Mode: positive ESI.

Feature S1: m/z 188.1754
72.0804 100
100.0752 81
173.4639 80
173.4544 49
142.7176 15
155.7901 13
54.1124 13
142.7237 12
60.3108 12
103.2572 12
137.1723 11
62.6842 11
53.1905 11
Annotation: C9H22N3O+; most likely C9H21N3O as [M+H]+. No structure assigned. Much of the strong signal is not assigned to this ion. RT 10.9 min. Energy setting: 35.

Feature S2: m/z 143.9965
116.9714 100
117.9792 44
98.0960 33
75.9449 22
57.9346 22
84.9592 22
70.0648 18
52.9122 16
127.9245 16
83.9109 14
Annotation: Likely inorganic or metal-containing ion. Estimated probability 0.80. The spectrum may be mixed. RT 10.9 min. Energy setting: 35.

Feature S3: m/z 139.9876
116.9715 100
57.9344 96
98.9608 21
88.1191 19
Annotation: Likely inorganic or metal-containing ion. Estimated probability 0.80. RT 10.9 min. Energy setting: 35.

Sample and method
Source: Homo sapiens
MS platform: Obitrap ID-X Tribrid
Decomposition stage: Skeletonised
Clinical group: deceased body donor
Material: tibial bone
Time: 790 days post-mortem
Method: HILIC, positive ESI, metabolomics
Study: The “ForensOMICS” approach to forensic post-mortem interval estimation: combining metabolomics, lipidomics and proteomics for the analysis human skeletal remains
